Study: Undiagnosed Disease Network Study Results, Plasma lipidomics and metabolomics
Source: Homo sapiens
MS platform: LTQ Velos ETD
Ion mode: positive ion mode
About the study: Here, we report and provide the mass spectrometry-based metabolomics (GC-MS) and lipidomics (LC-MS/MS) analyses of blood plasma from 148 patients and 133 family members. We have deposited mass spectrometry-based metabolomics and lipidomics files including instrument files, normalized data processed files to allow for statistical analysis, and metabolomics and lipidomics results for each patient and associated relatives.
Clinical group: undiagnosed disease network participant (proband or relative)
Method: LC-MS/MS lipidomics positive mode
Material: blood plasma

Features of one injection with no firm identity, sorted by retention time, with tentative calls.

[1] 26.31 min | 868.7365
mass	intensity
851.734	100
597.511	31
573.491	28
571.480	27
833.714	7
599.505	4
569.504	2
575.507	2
Best ion formula, uncertain: C55H98NO6+.

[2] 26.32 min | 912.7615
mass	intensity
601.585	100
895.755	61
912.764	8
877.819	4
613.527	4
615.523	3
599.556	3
Best ion formula, uncertain: C57H102NO7+. A better scan would help confirm this.

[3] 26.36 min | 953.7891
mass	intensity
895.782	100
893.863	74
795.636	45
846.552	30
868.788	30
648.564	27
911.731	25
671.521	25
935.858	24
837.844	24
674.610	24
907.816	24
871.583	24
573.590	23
Best ion formula, uncertain: C59H105N2O7+. This ion alone may not settle the call.

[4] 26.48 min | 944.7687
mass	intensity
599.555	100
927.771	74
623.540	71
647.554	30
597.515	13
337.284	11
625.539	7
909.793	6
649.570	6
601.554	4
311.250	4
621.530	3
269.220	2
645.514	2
Best ion formula, uncertain: C61H102NO6+.

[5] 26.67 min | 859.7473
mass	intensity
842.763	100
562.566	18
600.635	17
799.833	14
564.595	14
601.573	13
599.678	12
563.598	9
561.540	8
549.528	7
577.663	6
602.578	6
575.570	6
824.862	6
Best ion formula, uncertain: C53H99N2O6+. This ion alone may not settle the call.

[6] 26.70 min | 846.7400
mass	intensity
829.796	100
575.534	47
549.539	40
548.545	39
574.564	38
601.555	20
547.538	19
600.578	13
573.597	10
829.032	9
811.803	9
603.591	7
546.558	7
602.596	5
Best ion formula, uncertain: C53H98NO6+. The selected precursor is its M+2 isotope peak.

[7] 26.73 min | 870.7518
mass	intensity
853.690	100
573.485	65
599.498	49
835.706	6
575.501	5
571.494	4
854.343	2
Composition C55H100NO6+; not identified further.

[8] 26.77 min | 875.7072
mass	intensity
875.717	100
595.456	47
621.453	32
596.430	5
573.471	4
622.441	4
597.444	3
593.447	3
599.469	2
Composition C55H96NaO6+; not identified further. This ion alone may not settle the call.

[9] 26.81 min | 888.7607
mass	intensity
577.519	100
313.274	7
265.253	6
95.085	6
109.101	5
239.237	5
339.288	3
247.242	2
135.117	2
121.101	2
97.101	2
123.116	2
Best ion formula, uncertain: C55H102NO7+.

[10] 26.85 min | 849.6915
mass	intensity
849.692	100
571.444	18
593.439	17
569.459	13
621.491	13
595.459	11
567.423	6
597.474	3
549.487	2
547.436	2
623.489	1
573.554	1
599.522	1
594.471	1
Composition C53H94NaO6+; not identified further. This ion alone may not settle the call.

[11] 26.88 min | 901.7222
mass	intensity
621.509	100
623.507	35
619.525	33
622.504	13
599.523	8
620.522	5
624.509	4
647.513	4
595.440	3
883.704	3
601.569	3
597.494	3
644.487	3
C57H98NaO6+; most likely C57H98O6 as [M+Na]+. No structure assigned. A better scan would help confirm this.

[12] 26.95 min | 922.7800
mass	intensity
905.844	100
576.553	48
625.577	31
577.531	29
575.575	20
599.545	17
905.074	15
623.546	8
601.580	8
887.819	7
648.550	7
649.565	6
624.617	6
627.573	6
Best ion formula, uncertain: C59H104NO6+. A better scan would help confirm this.

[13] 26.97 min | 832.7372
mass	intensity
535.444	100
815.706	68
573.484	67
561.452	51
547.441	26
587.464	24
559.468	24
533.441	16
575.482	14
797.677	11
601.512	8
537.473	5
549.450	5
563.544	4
Main product ions: 561.452 C35H61O5+, 549.450 C34H61O5+. Best ion formula, uncertain: C52H98NO6+.

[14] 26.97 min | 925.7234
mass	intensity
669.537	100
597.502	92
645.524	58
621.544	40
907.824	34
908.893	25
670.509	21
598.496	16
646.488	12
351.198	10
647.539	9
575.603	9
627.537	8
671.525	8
Composition C59H98NaO6+; not identified further. A better scan would help confirm this.

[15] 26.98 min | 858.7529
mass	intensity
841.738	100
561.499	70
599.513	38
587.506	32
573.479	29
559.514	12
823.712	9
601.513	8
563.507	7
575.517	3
Best ion formula, uncertain: C54H100NO6+. A better scan would help confirm this.

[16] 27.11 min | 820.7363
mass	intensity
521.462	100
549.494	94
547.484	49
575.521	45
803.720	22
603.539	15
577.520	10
Composition C51H98NO6+; not identified further. A better scan would help confirm this.

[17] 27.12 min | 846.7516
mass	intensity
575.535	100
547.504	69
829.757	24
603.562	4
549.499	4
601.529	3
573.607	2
Best ion formula, uncertain: C53H100NO6+. A better scan would help confirm this.

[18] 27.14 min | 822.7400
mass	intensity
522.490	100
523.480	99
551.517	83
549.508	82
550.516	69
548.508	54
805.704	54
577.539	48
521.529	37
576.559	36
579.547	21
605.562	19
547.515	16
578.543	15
Best ion formula, uncertain: C51H98NO6+. The selected precursor is its M+2 isotope peak.

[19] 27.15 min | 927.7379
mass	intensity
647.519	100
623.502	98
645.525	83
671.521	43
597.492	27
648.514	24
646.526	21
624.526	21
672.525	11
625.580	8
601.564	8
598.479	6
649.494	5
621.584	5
Best ion formula, uncertain: C59H100NaO6+. Class: Glycerolipids. A better scan would help confirm this.

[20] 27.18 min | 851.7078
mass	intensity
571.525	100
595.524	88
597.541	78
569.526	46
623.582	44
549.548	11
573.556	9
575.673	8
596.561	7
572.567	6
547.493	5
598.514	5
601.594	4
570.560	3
Best ion formula, uncertain: C55H95O6+. A better scan would help confirm this.

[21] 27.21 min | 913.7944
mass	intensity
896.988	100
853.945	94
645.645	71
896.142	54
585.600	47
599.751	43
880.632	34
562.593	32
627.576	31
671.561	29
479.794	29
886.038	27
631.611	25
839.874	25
Best ion formula, uncertain: C57H105N2O6+. This ion alone may not settle the call.

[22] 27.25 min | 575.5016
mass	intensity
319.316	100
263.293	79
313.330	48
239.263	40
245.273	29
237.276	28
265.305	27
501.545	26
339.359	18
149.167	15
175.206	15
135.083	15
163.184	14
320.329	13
Composition C37H67O4+; not identified further. A better scan would help confirm this. Some main peaks are unassigned, so the spectrum may be mixed.

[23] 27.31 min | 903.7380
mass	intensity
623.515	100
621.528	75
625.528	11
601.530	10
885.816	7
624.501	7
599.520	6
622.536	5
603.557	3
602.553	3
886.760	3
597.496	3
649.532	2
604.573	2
Composition C57H100NaO6+; not identified further. A better scan would help confirm this.

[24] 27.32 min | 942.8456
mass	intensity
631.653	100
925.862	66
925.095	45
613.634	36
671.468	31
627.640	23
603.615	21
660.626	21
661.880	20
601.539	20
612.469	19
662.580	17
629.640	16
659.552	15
Assigned ions: 660.626 C43H82NO3+, 601.539 C36H73O6+. Best ion formula, uncertain: C60H112NO6+.

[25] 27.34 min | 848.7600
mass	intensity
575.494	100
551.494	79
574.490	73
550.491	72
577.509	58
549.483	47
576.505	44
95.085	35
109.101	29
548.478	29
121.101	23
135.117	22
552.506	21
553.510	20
Composition C53H100NO6+; not identified further. The selected precursor is its M+2 isotope peak.

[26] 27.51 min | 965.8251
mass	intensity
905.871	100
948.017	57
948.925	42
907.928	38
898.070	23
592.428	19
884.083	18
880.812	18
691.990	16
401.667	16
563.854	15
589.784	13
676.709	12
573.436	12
Best ion formula, uncertain: C61H109N2O6+. This ion alone may not settle the call.

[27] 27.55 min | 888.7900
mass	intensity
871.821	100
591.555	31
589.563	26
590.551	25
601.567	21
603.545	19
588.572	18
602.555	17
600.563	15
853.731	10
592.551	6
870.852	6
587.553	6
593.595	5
Best ion formula, uncertain: C56H104NO6+. The selected precursor is its M+2 isotope peak.

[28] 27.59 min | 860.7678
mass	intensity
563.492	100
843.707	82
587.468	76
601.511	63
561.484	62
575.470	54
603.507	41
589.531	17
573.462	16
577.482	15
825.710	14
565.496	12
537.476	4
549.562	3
Best ion formula, uncertain: C54H102NO6+. A better scan would help confirm this.

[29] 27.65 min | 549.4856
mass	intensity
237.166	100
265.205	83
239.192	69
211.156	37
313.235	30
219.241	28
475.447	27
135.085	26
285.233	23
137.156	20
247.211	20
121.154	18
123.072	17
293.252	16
Composition C35H65O4+; not identified further. A better scan would help confirm this. Some main peaks are unassigned, so the spectrum may be mixed.
